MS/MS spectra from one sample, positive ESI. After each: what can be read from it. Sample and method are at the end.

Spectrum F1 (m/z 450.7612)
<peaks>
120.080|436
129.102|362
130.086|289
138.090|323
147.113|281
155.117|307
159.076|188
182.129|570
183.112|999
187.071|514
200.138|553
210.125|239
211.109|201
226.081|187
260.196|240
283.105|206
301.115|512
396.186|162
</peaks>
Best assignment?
No confident formula. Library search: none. tR 277 s.

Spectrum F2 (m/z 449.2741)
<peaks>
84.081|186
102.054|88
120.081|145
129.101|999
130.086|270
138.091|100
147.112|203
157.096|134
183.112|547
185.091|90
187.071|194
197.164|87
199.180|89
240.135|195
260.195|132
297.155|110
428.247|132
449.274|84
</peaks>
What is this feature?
Low-mass fragments fit 102.054 C4H8NO2+, 84.081 C5H10N+. No confident formula. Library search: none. tR 284 s.

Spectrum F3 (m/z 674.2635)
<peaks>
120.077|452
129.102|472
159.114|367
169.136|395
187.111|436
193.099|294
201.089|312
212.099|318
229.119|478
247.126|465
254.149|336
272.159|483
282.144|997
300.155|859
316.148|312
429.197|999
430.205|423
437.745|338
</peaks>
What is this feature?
Best ion formula, uncertain: C30H44NO16+. tR 276 s.
Assigned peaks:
  187.111 C13H15O+
  201.089 C13H13O2+
  254.149 C14H22O4+•
  282.144 C15H22O5+•
  300.155 C15H24O6+•
  316.148 C15H24O7+•
  429.197 C17H33O12+
  430.205 C20H32NO9+

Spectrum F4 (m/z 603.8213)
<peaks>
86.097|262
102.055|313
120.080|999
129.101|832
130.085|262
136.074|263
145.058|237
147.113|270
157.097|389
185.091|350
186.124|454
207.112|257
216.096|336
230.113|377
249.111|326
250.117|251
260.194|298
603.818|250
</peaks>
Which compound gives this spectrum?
Low-mass fragments fit 102.055 C4H8NO2+, 86.097 C5H12N+. No confident formula. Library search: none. tR 292 s.

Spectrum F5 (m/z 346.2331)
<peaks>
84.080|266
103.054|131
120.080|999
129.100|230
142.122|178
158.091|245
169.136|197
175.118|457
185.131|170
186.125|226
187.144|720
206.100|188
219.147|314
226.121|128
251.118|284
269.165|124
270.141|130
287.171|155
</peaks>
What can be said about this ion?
C16H32N3O5+; most likely C16H31N3O5 as [M+H]+. No structure assigned. This scan alone may not settle the call. tR 281 s.
Chance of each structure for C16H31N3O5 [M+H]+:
  Thr-Ile-Leu, CCC(C)C(NC(=O)C(N)C(C)O)C(=O)NC(CC(C)C)C(=O)O, p=9%
  Thr-Ile-Ile, CCC(C)C(NC(=O)C(NC(=O)C(N)C(C)O)C(C)CC)C(=O)O, p=7%
  Thr-Leu-Ile, CCC(C)C(NC(=O)C(CC(C)C)NC(=O)C(N)C(C)O)C(=O)O, p=5%
  Thr-Leu-Leu, CC(C)CC(NC(=O)C(CC(C)C)NC(=O)C(N)C(C)O)C(=O)O, p=4%
  none of these, p=75%
Assigned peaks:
  84.080 C5H10N+
  103.054 C8H7+
  142.122 C8H16NO+
  158.091 C6H12N3O2+
  185.131 C14H17+
  187.144 C9H19N2O2+
  219.147 C13H19N2O+
  226.121 C12H18O4+•

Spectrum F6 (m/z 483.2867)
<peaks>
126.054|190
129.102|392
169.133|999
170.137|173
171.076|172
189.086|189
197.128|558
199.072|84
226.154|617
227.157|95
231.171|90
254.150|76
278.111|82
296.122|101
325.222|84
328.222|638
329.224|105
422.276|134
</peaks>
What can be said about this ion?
No confident formula. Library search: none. tR 291 s.

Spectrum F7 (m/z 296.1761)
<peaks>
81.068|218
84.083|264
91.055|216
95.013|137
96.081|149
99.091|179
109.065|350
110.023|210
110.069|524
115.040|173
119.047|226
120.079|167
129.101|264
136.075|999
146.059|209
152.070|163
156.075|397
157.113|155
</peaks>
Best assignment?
Low-mass fragments fit 109.065 C7H9O+, 99.091 C5H11N2+, 96.081 C6H10N+, 95.013 C5H3O2+, 91.055 C7H7+. No confident formula. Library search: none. tR 278 s.

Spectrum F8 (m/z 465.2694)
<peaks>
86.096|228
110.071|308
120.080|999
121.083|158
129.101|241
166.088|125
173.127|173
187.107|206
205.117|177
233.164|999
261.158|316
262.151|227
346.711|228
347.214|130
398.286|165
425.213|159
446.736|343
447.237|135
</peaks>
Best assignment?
C23H37N4O6+; most likely C23H36N4O6 as [M+H]+. No structure assigned. This scan alone may not settle the call. tR 287 s.
Assigned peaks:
  86.096 C5H12N+
  110.071 C5H8N3+
  173.127 C8H17N2O2+
  187.107 C8H15N2O3+
  205.117 C8H17N2O4+
  233.164 C14H21N2O+
  261.158 C15H21N2O2+
  347.214 C16H31N2O6+
  447.237 C23H33N3O6+•

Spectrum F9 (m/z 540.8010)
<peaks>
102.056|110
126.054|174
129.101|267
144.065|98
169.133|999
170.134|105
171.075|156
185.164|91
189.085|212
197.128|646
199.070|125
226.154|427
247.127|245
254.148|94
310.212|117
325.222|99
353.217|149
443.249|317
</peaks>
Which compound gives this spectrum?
Low-mass fragments fit 144.065 C6H10NO3+, 102.056 C4H8NO2+. No confident formula. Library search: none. tR 285 s.

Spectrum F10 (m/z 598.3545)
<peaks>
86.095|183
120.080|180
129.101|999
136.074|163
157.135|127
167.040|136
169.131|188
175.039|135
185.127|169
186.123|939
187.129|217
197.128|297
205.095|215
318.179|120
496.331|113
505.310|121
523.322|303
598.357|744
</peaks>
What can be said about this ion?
C27H48N7O8+; most likely C27H47N7O8 as [M+H]+. No structure assigned. This scan alone may not settle the call. tR 289 s.
Assigned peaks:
  86.095 C5H12N+
  175.039 C10H7O3+
  185.127 C9H17N2O2+
  186.123 C8H16N3O2+
  187.129 C6H15N6O+
  197.128 C10H17N2O2+
  318.179 C17H24N3O3+
  505.310 C25H41N6O5+ (C2H7NO3 lost)
  523.322 C25H43N6O6+ (C2H5NO2 lost)
  598.357 C27H48N7O8+ precursor

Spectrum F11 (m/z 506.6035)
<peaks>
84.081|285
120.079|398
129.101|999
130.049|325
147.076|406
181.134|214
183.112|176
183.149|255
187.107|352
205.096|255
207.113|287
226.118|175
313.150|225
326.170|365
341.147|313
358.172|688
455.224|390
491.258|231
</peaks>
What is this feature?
Low-mass fragments fit 84.081 C5H10N+. No confident formula. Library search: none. tR 294 s.

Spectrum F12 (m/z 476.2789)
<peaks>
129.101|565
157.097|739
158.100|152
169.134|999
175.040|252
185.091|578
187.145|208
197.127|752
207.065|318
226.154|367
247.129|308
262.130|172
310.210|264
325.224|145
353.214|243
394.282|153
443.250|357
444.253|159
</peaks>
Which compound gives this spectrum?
Low-mass fragments fit 169.134 C9H17N2O+. Formula candidates: C22H42N3O6S+, score 0.08. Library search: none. tR 279 s.

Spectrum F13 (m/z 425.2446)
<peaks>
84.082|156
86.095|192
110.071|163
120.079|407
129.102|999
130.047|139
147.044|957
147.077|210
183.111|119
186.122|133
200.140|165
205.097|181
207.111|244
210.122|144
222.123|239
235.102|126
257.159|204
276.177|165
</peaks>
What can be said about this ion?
Low-mass fragments fit 86.095 C5H12N+, 84.082 C5H10N+. No confident formula. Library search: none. tR 272 s.

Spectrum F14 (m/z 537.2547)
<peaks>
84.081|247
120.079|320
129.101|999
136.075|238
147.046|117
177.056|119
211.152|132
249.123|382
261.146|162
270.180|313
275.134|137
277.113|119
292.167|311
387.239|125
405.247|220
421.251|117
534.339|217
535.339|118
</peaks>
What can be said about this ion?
C25H37N4O9+; most likely C25H36N4O9 as [M+H]+. No structure assigned. This scan alone may not settle the call. tR 289 s.
Assigned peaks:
  84.081 C5H10N+
  136.075 C8H10NO+
  177.056 C13H7N+•
  249.123 C13H17N2O3+
  270.180 C13H24N3O3+
  275.134 C10H19N4O5+
  277.113 C9H17N4O6+

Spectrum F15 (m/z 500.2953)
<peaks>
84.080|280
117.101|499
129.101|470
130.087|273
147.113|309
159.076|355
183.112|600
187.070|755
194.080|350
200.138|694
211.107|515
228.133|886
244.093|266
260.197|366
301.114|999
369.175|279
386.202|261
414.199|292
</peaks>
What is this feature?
Low-mass fragments fit 130.087 C6H12NO2+, 117.101 C5H13N2O+, 84.080 C5H10N+. No confident formula. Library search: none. tR 290 s.

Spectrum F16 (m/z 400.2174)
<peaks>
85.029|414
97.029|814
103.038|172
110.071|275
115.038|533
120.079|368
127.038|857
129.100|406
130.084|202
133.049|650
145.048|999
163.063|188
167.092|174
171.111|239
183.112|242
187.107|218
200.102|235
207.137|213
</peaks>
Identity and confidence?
Best ion formula, uncertain: C16H34NO10+. tR 274 s.
Chance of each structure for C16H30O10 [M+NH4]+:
  CC(C)CCOC1OC(COC2OCC(O)C(O)C2O)C(O)C(O)C1O, p=10%
  CCC(C)COC1OC(COC2OC(CO)C(O)C2O)C(O)C(O)C1O, p=5%
  CCCC(C)OC1OC(COC2OCC(O)C(O)C2O)C(O)C(O)C1O, p=4%
  CCCCCOC1OC(COC2OCC(O)(CO)C2O)C(O)C(O)C1O, p=4%
  CCCCCOC1OC(COC2OCC(O)C(O)C2O)C(O)C(O)C1O (in silico), p=4%
  none of these, p=73%
Assigned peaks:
  85.029 C4H5O2+
  97.029 C5H5O2+
  103.038 C4H7O3+
  115.038 C5H7O3+
  127.038 C6H7O3+
  133.049 C5H9O4+
  145.048 C6H9O4+
  163.063 C9H9NO2+•
  207.137 C13H19O2+

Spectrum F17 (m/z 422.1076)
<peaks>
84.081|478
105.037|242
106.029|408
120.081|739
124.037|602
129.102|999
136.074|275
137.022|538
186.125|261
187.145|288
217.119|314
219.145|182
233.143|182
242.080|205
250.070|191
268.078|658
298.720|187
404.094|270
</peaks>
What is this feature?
Precursor loses H2O to 404.094. Low-mass fragments fit 84.081 C5H10N+. No confident formula. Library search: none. tR 282 s.

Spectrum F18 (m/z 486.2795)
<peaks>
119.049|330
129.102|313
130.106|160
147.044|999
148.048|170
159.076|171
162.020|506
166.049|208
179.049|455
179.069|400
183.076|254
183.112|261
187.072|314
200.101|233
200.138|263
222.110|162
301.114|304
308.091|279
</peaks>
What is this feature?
No confident formula. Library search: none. tR 282 s.

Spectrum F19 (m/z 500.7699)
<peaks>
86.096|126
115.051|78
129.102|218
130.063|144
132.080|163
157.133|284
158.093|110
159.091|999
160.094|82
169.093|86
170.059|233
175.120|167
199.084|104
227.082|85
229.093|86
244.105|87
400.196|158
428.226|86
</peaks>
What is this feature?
Low-mass fragments fit 132.080 C9H10N+, 86.096 C5H12N+. No confident formula. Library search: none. tR 285 s.

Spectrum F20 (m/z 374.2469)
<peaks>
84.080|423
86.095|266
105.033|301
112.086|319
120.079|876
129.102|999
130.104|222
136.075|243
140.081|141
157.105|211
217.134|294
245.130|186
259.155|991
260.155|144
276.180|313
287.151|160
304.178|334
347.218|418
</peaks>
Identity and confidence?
Low-mass fragments fit 86.095 C5H12N+, 84.080 C5H10N+. No confident formula. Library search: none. tR 287 s.

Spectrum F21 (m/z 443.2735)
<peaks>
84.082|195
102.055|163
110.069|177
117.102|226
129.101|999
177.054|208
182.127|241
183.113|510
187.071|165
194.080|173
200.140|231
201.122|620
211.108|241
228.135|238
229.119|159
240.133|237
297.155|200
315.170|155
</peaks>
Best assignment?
Low-mass fragments fit 117.102 C5H13N2O+, 102.055 C4H8NO2+. No confident formula. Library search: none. tR 293 s.

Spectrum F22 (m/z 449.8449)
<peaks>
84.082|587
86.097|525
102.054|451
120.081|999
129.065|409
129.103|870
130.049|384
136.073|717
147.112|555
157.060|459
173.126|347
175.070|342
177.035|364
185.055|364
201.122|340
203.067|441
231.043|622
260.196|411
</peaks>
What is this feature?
Low-mass fragments fit 147.112 C6H15N2O2+, 102.054 C4H8NO2+, 86.097 C5H12N+, 84.082 C5H10N+. No confident formula. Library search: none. tR 275 s.

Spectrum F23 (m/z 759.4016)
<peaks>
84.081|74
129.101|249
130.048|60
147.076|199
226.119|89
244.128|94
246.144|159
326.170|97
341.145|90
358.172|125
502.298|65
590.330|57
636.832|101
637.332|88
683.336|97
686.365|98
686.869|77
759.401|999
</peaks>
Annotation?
Low-mass fragments fit 84.081 C5H10N+. No confident formula. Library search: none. tR 295 s.

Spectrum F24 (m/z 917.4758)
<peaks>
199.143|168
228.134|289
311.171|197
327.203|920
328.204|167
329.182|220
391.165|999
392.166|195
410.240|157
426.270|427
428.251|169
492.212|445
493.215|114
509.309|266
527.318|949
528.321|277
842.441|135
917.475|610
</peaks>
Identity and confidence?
C39H69N10O13S+; most likely C39H68N10O13S as [M+H]+. No structure assigned. This scan alone may not settle the call. tR 283 s.
Chance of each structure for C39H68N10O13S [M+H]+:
  CSCCC(NC(=O)C(CO)NC(=O)C1CCCN1C(=O)C(NC(=O)C(NC(=O)C(CCC(N)=O)NC(=O)C(NC(=O)C(N)C(C)C)C(C)C)C(C)C)C(C)O)C(=O)NCC(=O)O (in silico), p=11%
  none of these, p=89%
Assigned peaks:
  199.143 C10H19N2O2+
  842.441 C37H64N9O11S+ (C2H5NO2 lost)
  917.475 C39H69N10O13S+ precursor

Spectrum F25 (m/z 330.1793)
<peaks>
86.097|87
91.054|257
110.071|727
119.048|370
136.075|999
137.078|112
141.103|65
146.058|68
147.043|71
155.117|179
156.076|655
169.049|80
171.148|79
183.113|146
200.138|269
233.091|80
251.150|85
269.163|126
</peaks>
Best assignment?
Low-mass fragments fit 141.103 C7H13N2O+, 91.054 C7H7+, 86.097 C5H12N+. No confident formula. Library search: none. tR 277 s.

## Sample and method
Organism or sample type: Solanum tuberosum
Acquired on: maXis Impact
Strain: Atlantic
Flesh color: White
Treatment: Steamed
Material: potato tuber
Method: C18 reversed-phase, positive polarity, maXis Impact
Study: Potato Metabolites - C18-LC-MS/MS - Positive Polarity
Keywords: Potato metabolites
